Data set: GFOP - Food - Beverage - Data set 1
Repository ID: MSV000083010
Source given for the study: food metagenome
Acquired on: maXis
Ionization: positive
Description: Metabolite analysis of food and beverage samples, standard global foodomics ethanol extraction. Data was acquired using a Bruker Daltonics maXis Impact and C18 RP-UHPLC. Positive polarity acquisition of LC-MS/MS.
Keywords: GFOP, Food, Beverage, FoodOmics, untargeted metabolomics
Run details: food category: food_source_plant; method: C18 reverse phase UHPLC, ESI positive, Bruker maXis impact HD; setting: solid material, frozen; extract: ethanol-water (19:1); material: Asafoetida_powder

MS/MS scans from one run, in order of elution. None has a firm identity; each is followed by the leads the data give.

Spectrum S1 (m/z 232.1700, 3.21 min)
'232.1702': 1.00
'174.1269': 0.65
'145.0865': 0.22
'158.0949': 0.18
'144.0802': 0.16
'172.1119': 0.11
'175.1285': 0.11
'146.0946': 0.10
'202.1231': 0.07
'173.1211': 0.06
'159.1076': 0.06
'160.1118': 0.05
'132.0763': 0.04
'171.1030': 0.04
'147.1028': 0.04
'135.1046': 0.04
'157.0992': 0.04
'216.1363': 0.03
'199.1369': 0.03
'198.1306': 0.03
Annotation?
Tentative composition C15H22NO+.
Possible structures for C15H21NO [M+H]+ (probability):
- 13% Rotundine A, CC(=O)CCC1Cc2c(ccnc2C)C1(C)C
- 3% 3-(2,6-dimethylphenyl)-2,2,4,5-tetramethyl-1,3-oxazole, CC1=C(C)N(c2c(C)cccc2C)C(C)(C)O1
- 84% something else
Annotated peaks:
- 144.0802 = C10H10N+ (loss of C5H12O)
- 160.1118 = C11H14N+ (loss of C4H8O)
- 172.1119 = C12H14N+ (loss of C3H8O)
- 174.1269 = C12H16N+ (loss of C3H6O)
- 202.1231 = C13H16NO+ (loss of C2H6)
- 232.1702 = precursor

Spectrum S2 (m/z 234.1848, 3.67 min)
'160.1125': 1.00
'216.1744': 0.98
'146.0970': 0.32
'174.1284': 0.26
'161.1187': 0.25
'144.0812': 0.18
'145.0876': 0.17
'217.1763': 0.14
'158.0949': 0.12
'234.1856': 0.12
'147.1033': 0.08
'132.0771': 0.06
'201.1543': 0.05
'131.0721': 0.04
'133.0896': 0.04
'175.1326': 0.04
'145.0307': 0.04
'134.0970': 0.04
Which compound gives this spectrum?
Tentative composition C15H24NO+. This spectrum alone may not be enough to confirm it.
Annotated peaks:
- 145.0876 = C10H11N+•
- 146.0970 = C10H12N+ (loss of C5H12O)
- 160.1125 = C11H14N+ (loss of C4H10O)
- 216.1744 = C15H22N+ (loss of H2O)
- 234.1856 = precursor

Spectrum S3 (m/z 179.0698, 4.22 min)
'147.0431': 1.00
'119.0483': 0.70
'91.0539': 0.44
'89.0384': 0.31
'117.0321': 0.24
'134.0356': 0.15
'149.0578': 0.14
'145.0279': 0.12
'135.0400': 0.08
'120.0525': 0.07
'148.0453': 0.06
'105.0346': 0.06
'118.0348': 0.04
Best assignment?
[M+H]+ of C10H10O3; best candidate, uncertain: Methyl 4-hydroxycinnamate, COC(=O)C=Cc1ccc(O)cc1.
Possible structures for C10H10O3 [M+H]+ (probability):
- 64% Methyl 4-hydroxycinnamate, COC(=O)C=Cc1ccc(O)cc1
- 36% something else
Annotated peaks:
- 89.0384 = C7H5+ (loss of C3H6O3)
- 91.0539 = C7H7+ (loss of C3H4O3)
- 119.0483 = C8H7O+ (loss of C2H4O2)
- 134.0356 = C8H6O2+•
- 145.0279 = C9H5O2+ (loss of CH6O)
- 147.0431 = C9H7O2+ (loss of CH4O)
